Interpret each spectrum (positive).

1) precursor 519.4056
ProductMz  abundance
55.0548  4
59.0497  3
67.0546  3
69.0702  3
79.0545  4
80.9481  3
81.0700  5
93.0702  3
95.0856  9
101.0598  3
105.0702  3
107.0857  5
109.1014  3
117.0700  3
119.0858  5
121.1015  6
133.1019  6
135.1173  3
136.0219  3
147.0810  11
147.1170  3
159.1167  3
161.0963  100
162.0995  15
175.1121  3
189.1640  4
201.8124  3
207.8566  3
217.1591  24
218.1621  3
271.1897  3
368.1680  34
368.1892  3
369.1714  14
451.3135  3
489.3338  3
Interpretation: By mass alone: 133.1019 C10H13+, 121.1015 C9H13+, 119.0858 C9H11+, 107.0857 C8H11+, 95.0856 C7H11+, 81.0700 C6H9+. No confident formula. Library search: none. RT 398 s.

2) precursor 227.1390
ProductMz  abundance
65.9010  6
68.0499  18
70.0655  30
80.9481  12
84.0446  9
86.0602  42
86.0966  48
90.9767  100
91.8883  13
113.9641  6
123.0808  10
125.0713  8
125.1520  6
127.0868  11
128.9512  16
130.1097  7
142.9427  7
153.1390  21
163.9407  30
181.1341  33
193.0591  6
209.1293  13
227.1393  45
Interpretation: Tentative composition C11H19N2O3+. Likely class: Carboxylic acids and derivatives. RT 123 s.
Candidates for C11H18N2O3 [M+H]+, with the chance of each: Staphyloamide A, CCC(C)C1NC(=O)C2(O)CCCN2C1=O (0.08); cyclo(2-Hydroxy-Pro-Leu), CC(C)CC1NC(=O)C2(O)CCCN2C1=O (0.07); CC(C)CC1N=C(O)C2CCC(O)N2C1=O (0.04); other (0.81)
Peaks: 227.1393: precursor; 209.1293: C11H17N2O2+ (loss of H2O); 181.1341: C10H17N2O+ (loss of CH2O2); 153.1390: C9H17N2+ (loss of C2H2O3); 127.0868: C6H11N2O+; 125.0713: C6H9N2O+; 123.0808: C8H11O+; 86.0966: C5H12N+; 86.0602: C4H8NO+; 84.0446: C4H6NO+; 70.0655: C4H8N+; 68.0499: C4H6N+

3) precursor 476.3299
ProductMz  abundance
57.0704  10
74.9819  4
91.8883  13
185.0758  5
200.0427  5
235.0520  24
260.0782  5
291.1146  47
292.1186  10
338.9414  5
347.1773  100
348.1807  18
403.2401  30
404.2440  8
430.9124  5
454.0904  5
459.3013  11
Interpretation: Tentatively bis(2,4-ditert-butylphenyl) hydrogen phosphite, CC(C)(C)c1ccc(OP(O)Oc2ccc(C(C)(C)C)cc2C(C)(C)C)c(C(C)(C)C)c1 (C28H43O3P, [M+NH4]+). RT 450 s.
Candidates for C28H43O3P [M+NH4]+, with the chance of each: bis(2,4-ditert-butylphenyl) hydrogen phosphite, CC(C)(C)c1ccc(OP(O)Oc2ccc(C(C)(C)C)cc2C(C)(C)C)c(C(C)(C)C)c1 (0.58); other (0.42)
Peaks: 403.2401: C24H36O3P+ (loss of C4H11N); 347.1773: C20H28O3P+; 291.1146: C16H20O3P+; 235.0520: C12H12O3P+; 57.0704: C4H9+

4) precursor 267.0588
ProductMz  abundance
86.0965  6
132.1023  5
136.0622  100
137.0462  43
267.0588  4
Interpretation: By mass alone: 137.0462 C5H5N4O+, 136.0622 C5H6N5+. Often a marker: 136.0622 (protonated adenine); isomers are possible. No confident formula. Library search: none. RT 20 s.

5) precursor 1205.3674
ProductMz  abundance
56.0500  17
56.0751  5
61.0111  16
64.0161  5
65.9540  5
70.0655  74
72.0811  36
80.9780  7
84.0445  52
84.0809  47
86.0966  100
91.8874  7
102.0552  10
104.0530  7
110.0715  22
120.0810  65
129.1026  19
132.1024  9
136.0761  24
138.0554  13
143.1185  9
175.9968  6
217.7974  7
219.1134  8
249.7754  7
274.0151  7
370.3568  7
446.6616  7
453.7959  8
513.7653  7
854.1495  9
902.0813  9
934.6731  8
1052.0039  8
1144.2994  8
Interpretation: By mass alone: 143.1185 C7H15N2O+, 138.0554 C7H8NO2+, 136.0761 C8H10NO+, 132.1024 C6H14NO2+, 129.1026 C6H13N2O+, 120.0810 C8H10N+, 110.0715 C5H8N3+, 102.0552 C4H8NO2+, 86.0966 C5H12N+, 84.0809 C5H10N+, 84.0445 C4H6NO+, 72.0811 C4H10N+, 70.0655 C4H8N+, 56.0500 C3H6N+. Often a marker: 136.0761 (tyrosine immonium), 120.0810 (phenylalanine immonium), 110.0715 (histidine immonium); isomers are possible. No confident formula. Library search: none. RT 231 s.

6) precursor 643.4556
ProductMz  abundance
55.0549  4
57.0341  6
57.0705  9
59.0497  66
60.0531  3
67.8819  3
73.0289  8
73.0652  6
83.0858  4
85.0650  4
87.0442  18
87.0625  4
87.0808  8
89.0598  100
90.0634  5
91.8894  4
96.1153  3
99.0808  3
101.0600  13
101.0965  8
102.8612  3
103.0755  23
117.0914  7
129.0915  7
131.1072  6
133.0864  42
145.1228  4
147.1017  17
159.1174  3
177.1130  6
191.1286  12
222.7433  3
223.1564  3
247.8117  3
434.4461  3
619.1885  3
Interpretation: Tentative composition C37H64NaO7+. Another ion of the same compound would help confirm this. RT 415 s.
Peaks: 191.1286: C9H19O4+; 147.1017: C7H15O3+; 131.1072: C7H15O2+; 129.0915: C7H13O2+; 117.0914: C6H13O2+; 103.0755: C5H11O2+; 101.0965: C6H13O+; 101.0600: C5H9O2+; 87.0808: C5H11O+; 87.0442: C4H7O2+; 85.0650: C5H9O+; 83.0858: C6H11+; 73.0652: C4H9O+; 73.0289: C3H5O2+; 59.0497: C3H7O+; 57.0705: C4H9+; 57.0341: C3H5O+

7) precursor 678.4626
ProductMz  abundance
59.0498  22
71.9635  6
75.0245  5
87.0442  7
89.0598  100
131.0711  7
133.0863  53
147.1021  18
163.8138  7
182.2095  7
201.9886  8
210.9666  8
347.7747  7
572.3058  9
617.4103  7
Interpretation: C31H68NO14+; most likely C31H64O14 as [M+NH4]+. No structure assigned. RT 208 s.
Peaks: 617.4103: C29H61O13+ (loss of C2H7NO); 147.1021: C7H15O3+; 133.0863: C6H13O3+; 131.0711: C6H11O3+; 89.0598: C4H9O2+; 87.0442: C4H7O2+; 59.0498: C3H7O+

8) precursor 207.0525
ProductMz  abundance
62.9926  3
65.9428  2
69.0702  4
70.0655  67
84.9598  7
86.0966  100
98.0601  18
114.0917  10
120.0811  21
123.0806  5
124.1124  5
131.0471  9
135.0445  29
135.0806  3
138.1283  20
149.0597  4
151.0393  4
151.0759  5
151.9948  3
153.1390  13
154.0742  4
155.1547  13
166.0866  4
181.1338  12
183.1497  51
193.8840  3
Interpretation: By mass alone: 114.0917 C6H12NO+, 98.0601 C5H8NO+, 86.0966 C5H12N+, 70.0655 C4H8N+. Often a marker: 86.0966 (leucine or isoleucine immonium), 70.0655 (proline immonium); isomers are possible. No confident formula. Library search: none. RT 144 s.

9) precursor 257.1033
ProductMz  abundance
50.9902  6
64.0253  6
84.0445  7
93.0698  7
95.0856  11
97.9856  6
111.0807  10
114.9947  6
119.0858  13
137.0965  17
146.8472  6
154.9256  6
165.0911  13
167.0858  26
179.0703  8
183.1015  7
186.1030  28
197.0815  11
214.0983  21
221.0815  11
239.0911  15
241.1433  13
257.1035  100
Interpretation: Mass differences fit 2 H2O to 221.0815, HNCO to 214.0983, C2H4O2 to 197.0815. By mass alone: 137.0965 C9H13O+, 119.0858 C9H11+, 111.0807 C7H11O+, 95.0856 C7H11+, 93.0698 C7H9+, 84.0445 C4H6NO+. Often a marker: 84.0445 (glutamate or glutamine fragment); isomers are possible. Tentative formulas, best first: C13H13N4O2+, score 0.41. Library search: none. RT 162 s.

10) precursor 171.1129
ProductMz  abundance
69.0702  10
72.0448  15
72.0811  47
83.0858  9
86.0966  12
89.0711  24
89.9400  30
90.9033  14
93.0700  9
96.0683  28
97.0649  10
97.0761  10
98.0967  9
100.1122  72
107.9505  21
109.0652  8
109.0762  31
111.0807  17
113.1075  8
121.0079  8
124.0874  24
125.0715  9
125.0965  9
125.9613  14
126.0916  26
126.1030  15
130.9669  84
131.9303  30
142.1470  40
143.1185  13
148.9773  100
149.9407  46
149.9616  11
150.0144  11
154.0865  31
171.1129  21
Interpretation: C8H15N2O2+; most likely C8H14N2O2 as [M+H]+. No structure assigned. RT 52 s.

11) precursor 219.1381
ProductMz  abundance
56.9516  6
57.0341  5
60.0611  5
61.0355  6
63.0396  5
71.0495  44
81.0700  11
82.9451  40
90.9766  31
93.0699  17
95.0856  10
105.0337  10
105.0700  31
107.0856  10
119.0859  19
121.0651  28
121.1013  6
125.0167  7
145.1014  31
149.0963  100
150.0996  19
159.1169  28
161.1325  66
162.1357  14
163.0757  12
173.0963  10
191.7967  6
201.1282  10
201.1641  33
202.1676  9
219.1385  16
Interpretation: C14H19O2+; most likely C14H18O2 as [M+H]+. No structure assigned. RT 291 s.
Candidates for C14H18O2 [M+H]+, with the chance of each: 8,9-Dehydrothymol isobutyrate, C=C(C)c1ccc(C)cc1OC(=O)C(C)C (0.07); 2-methyl-1-[4-(2-methylpropanoyl)phenyl]propan-1-one, CC(C)C(=O)c1ccc(C(=O)C(C)C)cc1 (0.03); other (0.90)
Peaks: 219.1385: precursor; 201.1282: C14H17O+ (loss of H2O); 173.0963: C12H13O+ (loss of C2H6O); 163.0757: C10H11O2+ (loss of C4H8); 161.1325: C12H17+ (loss of C2H2O2); 159.1169: C12H15+ (loss of C2H4O2); 149.0963: C10H13O+ (loss of C4H6O); 145.1014: C11H13+ (loss of C3H6O2); 121.1013: C9H13+ (loss of C5H6O2); 121.0651: C8H9O+ (loss of C6H10O); 119.0859: C9H11+; 107.0856: C8H11+; 105.0700: C8H9+; 105.0337: C7H5O+; 95.0856: C7H11+; 93.0699: C7H9+; 81.0700: C6H9+; 71.0495: C4H7O+; 57.0341: C3H5O+

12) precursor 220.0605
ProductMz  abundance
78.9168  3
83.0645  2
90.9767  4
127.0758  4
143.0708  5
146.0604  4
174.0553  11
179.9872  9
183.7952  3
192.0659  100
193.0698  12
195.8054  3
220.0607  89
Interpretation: Tentative composition C11H10NO4+. This spectrum alone may not be enough to confirm it. RT 142 s.
Candidates for C11H9NO4 [M+H]+, with the chance of each: 4-hydroxy-8-methoxyquinoline-2-carboxylic acid, COc1cccc2c(O)cc(C(=O)O)nc12 (0.40); other (0.60)
Peaks: 220.0607: precursor; 192.0659: C10H10NO3+ (loss of CO); 174.0553: C10H8NO2+ (loss of CH2O2)

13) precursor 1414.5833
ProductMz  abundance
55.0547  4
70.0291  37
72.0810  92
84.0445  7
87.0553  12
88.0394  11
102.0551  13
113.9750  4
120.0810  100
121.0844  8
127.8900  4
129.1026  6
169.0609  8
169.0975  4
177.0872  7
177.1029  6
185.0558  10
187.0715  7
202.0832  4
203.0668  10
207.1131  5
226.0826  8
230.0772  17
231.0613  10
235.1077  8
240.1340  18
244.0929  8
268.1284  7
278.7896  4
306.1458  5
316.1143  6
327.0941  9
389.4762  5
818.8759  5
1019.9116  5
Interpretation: By mass alone: 169.0609 C7H9N2O3+, 129.1026 C6H13N2O+, 120.0810 C8H10N+, 102.0551 C4H8NO2+, 88.0394 C3H6NO2+, 87.0553 C3H7N2O+, 84.0445 C4H6NO+, 72.0810 C4H10N+, 70.0291 C3H4NO+. Often a marker: 120.0810 (phenylalanine immonium); isomers are possible. No confident formula. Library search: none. RT 185 s.

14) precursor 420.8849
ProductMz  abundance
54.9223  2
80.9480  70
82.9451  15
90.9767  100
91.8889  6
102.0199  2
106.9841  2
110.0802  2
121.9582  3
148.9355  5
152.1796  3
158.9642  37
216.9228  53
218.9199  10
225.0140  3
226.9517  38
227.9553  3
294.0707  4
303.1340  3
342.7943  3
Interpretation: Reads as inorganic or metal-containing ion. RT 495 s.

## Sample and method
Source: Homo sapiens
Instrument: Q Exactive
Study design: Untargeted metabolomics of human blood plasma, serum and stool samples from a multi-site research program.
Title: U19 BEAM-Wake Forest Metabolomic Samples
Keywords: Serum, Plasma, Fecal
